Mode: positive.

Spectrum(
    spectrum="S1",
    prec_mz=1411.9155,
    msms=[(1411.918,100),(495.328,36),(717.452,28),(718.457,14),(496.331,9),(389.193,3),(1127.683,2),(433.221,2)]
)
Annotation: Assigned ions: 433.221 C22H34NaO7+, 389.193 C29H25O+. Ion formula probably C78H132NaO20+. Eluted at 17.9 min.

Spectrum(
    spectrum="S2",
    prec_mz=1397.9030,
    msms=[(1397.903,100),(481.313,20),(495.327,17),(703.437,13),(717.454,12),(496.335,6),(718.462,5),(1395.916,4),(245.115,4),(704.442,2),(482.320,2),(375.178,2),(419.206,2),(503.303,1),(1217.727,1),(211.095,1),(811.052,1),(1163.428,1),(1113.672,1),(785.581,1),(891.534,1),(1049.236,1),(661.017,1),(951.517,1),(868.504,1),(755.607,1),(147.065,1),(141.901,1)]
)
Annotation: Fragment formulas: 375.178 C19H28NaO6+, 245.115 C13H18NaO3+. Ion formula probably C77H130NaO20+. Eluted at 18.0 min.
Possible structures for C77H130O20 [M+Na]+ (probability): COC1CC(C)OC(CCC(C)C(O)C(C)C2CC(O)CC(O)C(C)C(OC)CC3CC=CC(CC(O)CC=C(C)C=CC(=O)OC(C(C)CCC4CC(OC)CC(C)O4)C(C)C(O)C(C)C(O)CC(O)C(C)C(OC)CC4CC=CC(CC(O)CC=C(C)C=CC(=O)O2)O4)O3)C1 (19%); swinholide G, COC1CC(C)OC(CCC(C)C(O)C(C)C2CC(O)CC(O)C(C)C(OC)CC3CC=CC(CC(O)CC=C(C)C=CC(=O)OC(C(C)C(O)C(C)CCC4CC(OC)CC(C)O4)C(C)C(O)CC(O)C(C)C(OC)CC4CC=CC(CC(O)CC=C(C)C=CC(=O)O2)O4)O3)C1 (11%); swinholide B, COC1CC(C)OC(CCC(C)C(O)C(C)C2OC(=O)C=CC(C)=CCC(O)CC3C=CCC(CC(OC)C(C)C(O)CC(O)C(C)C(C(C)C(O)C(C)CCC4CC(OC)CC(C)O4)OC(=O)C=CC(C)=CCC(O)CC4C=CCC(CC(OC)CC(O)CC(O)C2C)O4)O3)C1 (11%); Swinholide C/G, COC1CC(C)OC(CCC(C)C(O)C(C)C2OC(=O)C=CC(C)=CCC(O)CC3C=CCC(CC(OC)C(C)C(O)CC(O)C(C)C(C(C)C(O)C(C)CCC4CC(O)CC(C)O4)OC(=O)C=CC(C)=CCC(O)CC4C=CCC(CC(OC)C(C)C(O)CC(O)C2C)O4)O3)C1 (8%); swinholide D, COC1CC(C)OC(CCC(C)C(O)C(C)C2OC(=O)C=CC(C)=CCC(O)CC3C=CCC(CC(OC)C(C)C(O)CC(O)C(C)C(C(C)C(O)C(C)CCC4CC(OC)CC(C)O4)OC(=O)C=CC(C)=CCC(O)CC4C=CCC(CC(O)C(C)C(O)CC(O)C2C)O4)O3)C1 (4%); none of these (47%)

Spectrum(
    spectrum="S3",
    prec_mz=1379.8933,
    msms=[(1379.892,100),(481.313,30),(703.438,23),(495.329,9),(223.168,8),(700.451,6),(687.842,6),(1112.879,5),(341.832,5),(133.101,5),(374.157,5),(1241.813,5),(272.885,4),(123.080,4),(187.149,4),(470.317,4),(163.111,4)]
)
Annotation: Ion formula probably C77H128NaO19+. Another ion of the same compound would help confirm this. Eluted at 18.0 min.

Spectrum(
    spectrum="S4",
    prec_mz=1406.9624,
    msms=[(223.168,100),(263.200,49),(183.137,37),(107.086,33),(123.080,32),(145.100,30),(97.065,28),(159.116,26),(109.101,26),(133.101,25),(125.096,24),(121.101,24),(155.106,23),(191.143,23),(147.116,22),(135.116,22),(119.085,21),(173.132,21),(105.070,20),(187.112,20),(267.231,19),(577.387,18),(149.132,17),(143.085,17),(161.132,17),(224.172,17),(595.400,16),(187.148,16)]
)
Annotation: Ion formula probably C78H136NO20+. A better scan would help confirm this. Eluted at 18.0 min.

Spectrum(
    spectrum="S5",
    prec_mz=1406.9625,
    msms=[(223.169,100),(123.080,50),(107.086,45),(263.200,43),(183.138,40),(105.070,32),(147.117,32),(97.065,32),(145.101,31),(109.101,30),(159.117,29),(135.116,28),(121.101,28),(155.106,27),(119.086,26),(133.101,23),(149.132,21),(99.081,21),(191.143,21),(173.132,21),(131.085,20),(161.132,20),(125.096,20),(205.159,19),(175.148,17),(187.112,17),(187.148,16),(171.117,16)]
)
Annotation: Fragment formulas: 119.086 C9H11+, 109.101 C8H13+, 107.086 C8H11+, 105.070 C8H9+, 99.081 C6H11O+, 97.065 C6H9O+. Ion formula probably C78H136NO20+. Eluted at 18.0 min.

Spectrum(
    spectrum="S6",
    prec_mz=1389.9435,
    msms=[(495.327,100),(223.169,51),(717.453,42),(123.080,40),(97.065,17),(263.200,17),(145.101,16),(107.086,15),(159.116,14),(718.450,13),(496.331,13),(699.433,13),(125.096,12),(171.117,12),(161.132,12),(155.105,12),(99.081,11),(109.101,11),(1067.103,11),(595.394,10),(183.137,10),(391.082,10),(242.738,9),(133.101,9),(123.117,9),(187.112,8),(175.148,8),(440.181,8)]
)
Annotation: Likely Swinholide A, COC1CC(C)OC(CCC(C)C(O)C(C)C2OC(=O)C=CC(C)=CCC(O)CC3C=CCC(CC(OC)C(C)C(O)CC(O)C(C)C(C(C)C(O)C(C)CCC4CC(OC)CC(C)O4)OC(=O)C=CC(C)=CCC(O)CC4C=CCC(CC(OC)C(C)C(O)CC(O)C2C)O4)O3)C1 or a close isomer (C78H132O20, [M+H]+). A better scan would help confirm this. Eluted at 17.9 min.

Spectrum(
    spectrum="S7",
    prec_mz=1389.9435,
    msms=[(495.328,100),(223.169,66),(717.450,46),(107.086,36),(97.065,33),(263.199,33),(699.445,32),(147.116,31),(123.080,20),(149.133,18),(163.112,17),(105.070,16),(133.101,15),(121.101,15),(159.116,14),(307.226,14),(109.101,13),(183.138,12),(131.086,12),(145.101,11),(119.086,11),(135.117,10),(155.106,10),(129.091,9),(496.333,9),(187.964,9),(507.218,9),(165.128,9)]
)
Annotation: Peaks explained: 107.086 C8H11+, 97.065 C6H9O+. Likely Swinholide A, COC1CC(C)OC(CCC(C)C(O)C(C)C2OC(=O)C=CC(C)=CCC(O)CC3C=CCC(CC(OC)C(C)C(O)CC(O)C(C)C(C(C)C(O)C(C)CCC4CC(OC)CC(C)O4)OC(=O)C=CC(C)=CCC(O)CC4C=CCC(CC(OC)C(C)C(O)CC(O)C2C)O4)O3)C1 or a close isomer (C78H132O20, [M+H]+). Eluted at 17.9 min.

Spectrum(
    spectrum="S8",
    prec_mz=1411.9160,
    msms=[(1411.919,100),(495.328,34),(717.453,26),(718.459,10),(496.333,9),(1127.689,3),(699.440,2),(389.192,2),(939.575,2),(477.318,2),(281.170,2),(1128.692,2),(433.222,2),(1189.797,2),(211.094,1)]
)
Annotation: Ion formula probably C78H132NaO20+. Eluted at 18.0 min.

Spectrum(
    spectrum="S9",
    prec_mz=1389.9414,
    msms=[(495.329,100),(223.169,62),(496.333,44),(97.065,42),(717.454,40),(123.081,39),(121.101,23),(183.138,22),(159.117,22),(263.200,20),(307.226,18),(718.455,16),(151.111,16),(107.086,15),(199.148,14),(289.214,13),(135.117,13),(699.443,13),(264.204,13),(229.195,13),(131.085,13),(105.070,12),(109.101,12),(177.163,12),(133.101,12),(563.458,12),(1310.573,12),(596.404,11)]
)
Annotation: Likely formula C78H132O20 ([M+H]+, ion C78H133O20+). A better scan would help confirm this. Eluted at 18.0 min.

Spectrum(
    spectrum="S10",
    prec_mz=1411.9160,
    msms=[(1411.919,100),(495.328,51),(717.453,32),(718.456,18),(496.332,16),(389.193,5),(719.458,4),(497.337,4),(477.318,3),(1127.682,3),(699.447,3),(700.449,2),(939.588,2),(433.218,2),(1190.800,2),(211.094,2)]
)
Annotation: Main product ions: 477.318 C35H41O+, 389.193 C29H25O+. Ion formula probably C78H132NaO20+. Eluted at 18.0 min.

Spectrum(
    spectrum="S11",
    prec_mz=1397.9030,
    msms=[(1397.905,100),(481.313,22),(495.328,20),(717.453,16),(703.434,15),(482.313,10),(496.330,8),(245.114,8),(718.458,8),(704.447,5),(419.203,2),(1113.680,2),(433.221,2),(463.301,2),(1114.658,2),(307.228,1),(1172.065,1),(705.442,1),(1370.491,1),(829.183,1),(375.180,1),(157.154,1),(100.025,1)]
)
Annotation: Peaks explained: 1113.680 C62H97O17+, 481.313 C34H41O2+, 419.203 C30H27O2+. Tentatively swinholide B, COC1CC(C)OC(CCC(C)C(O)C(C)C2OC(=O)C=CC(C)=CCC(O)CC3C=CCC(CC(OC)C(C)C(O)CC(O)C(C)C(C(C)C(O)C(C)CCC4CC(OC)CC(C)O4)OC(=O)C=CC(C)=CCC(O)CC4C=CCC(CC(OC)CC(O)CC(O)C2C)O4)O3)C1 or a related isomer (C77H130O20, [M+Na]+). Eluted at 18.0 min.

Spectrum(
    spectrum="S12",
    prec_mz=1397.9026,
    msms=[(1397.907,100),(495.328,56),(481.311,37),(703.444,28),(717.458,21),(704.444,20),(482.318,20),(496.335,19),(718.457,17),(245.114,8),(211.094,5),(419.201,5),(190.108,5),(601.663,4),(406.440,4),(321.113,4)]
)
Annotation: Tentatively swinholide B, COC1CC(C)OC(CCC(C)C(O)C(C)C2OC(=O)C=CC(C)=CCC(O)CC3C=CCC(CC(OC)C(C)C(O)CC(O)C(C)C(C(C)C(O)C(C)CCC4CC(OC)CC(C)O4)OC(=O)C=CC(C)=CCC(O)CC4C=CCC(CC(OC)CC(O)CC(O)C2C)O4)O3)C1 or a related isomer (C77H130O20, [M+Na]+). Eluted at 18.0 min.

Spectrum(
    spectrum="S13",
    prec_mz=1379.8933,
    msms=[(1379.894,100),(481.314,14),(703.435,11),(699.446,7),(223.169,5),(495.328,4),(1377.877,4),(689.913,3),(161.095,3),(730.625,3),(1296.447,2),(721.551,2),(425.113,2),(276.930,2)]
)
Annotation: Ion formula probably C77H128NaO19+. Another ion of the same compound would help confirm this. Eluted at 18.0 min.

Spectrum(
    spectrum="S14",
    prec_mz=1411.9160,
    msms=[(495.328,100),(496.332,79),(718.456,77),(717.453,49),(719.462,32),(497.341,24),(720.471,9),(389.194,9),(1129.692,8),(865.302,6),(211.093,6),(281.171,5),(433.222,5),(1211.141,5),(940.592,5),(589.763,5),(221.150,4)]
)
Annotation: Main product ions: 497.341 C33H46NaO2+, 389.194 C20H30NaO6+. Likely formula C78H132O20 ([M+Na]+, ion C78H132NaO20+). Eluted at 18.0 min.
Possible structures for C78H132O20 [M+Na]+ (probability): Swinholide A, COC1CC(C)OC(CCC(C)C(O)C(C)C2OC(=O)C=CC(C)=CCC(O)CC3C=CCC(CC(OC)C(C)C(O)CC(O)C(C)C(C(C)C(O)C(C)CCC4CC(OC)CC(C)O4)OC(=O)C=CC(C)=CCC(O)CC4C=CCC(CC(OC)C(C)C(O)CC(O)C2C)O4)O3)C1 (23%); none of these (77%)

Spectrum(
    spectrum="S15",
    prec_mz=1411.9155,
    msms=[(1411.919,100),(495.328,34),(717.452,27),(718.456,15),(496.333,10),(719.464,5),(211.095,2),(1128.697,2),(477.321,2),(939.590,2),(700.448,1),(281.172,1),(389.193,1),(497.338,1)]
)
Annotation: Fragment formulas: 389.193 C20H30NaO6+, 211.095 C9H16NaO4+. Ion formula probably C78H132NaO20+. Eluted at 17.9 min.

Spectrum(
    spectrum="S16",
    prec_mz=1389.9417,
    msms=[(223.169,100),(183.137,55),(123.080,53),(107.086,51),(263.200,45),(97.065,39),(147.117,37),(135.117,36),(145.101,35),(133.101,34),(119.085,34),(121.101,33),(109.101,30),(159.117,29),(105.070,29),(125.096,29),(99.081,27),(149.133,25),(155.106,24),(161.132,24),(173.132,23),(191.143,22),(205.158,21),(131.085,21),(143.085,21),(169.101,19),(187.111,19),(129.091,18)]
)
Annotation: Fragments: 119.085 C9H11+, 109.101 C8H13+, 107.086 C8H11+, 97.065 C6H9O+. Ion formula probably C78H133O20+. Eluted at 18.0 min.

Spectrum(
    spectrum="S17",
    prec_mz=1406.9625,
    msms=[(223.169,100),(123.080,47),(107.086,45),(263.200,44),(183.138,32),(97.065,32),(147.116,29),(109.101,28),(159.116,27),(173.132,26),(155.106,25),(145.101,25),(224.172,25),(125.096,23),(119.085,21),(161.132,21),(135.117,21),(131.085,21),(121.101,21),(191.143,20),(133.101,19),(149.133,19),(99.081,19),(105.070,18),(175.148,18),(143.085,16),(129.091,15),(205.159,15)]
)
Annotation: Peaks explained: 107.086 C8H11+, 97.065 C6H9O+. Ion formula probably C78H136NO20+. Eluted at 18.0 min.

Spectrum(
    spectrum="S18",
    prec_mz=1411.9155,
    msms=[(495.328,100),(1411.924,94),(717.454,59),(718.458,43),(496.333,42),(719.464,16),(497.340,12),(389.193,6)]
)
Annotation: Main product ions: 497.340 C33H46NaO2+, 389.193 C29H25O+. Ion formula probably C78H132NaO20+. Eluted at 18.0 min.

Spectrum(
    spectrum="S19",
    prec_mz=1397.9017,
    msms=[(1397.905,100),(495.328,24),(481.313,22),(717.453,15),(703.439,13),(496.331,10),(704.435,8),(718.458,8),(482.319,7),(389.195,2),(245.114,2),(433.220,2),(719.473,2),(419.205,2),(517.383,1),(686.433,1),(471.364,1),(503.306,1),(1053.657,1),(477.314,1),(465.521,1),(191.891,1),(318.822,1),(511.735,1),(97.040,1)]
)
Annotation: Ion formula probably C77H130NaO20+. Eluted at 17.9 min.
Possible structures for C77H130O20 [M+Na]+ (probability): COC1CC(C)OC(CCC(C)C(O)C(C)C2CC(O)CC(O)C(C)C(OC)CC3CC=CC(CC(O)CC=C(C)C=CC(=O)OC(C(C)CCC4CC(OC)CC(C)O4)C(C)C(O)C(C)C(O)CC(O)C(C)C(OC)CC4CC=CC(CC(O)CC=C(C)C=CC(=O)O2)O4)O3)C1 (19%); swinholide G, COC1CC(C)OC(CCC(C)C(O)C(C)C2CC(O)CC(O)C(C)C(OC)CC3CC=CC(CC(O)CC=C(C)C=CC(=O)OC(C(C)C(O)C(C)CCC4CC(OC)CC(C)O4)C(C)C(O)CC(O)C(C)C(OC)CC4CC=CC(CC(O)CC=C(C)C=CC(=O)O2)O4)O3)C1 (11%); swinholide B, COC1CC(C)OC(CCC(C)C(O)C(C)C2OC(=O)C=CC(C)=CCC(O)CC3C=CCC(CC(OC)C(C)C(O)CC(O)C(C)C(C(C)C(O)C(C)CCC4CC(OC)CC(C)O4)OC(=O)C=CC(C)=CCC(O)CC4C=CCC(CC(OC)CC(O)CC(O)C2C)O4)O3)C1 (11%); Swinholide C/G, COC1CC(C)OC(CCC(C)C(O)C(C)C2OC(=O)C=CC(C)=CCC(O)CC3C=CCC(CC(OC)C(C)C(O)CC(O)C(C)C(C(C)C(O)C(C)CCC4CC(O)CC(C)O4)OC(=O)C=CC(C)=CCC(O)CC4C=CCC(CC(OC)C(C)C(O)CC(O)C2C)O4)O3)C1 (8%); swinholide D, COC1CC(C)OC(CCC(C)C(O)C(C)C2OC(=O)C=CC(C)=CCC(O)CC3C=CCC(CC(OC)C(C)C(O)CC(O)C(C)C(C(C)C(O)C(C)CCC4CC(OC)CC(C)O4)OC(=O)C=CC(C)=CCC(O)CC4C=CCC(CC(O)C(C)C(O)CC(O)C2C)O4)O3)C1 (4%); none of these (47%)

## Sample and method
Organism or sample type: Theonella swinhoei
Acquired on: Q Exactive
Preparation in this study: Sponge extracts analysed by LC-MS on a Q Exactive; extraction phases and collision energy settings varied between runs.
This injection: method: stepped collision energy
Dataset: Theonella swinhoei (white chemotype)
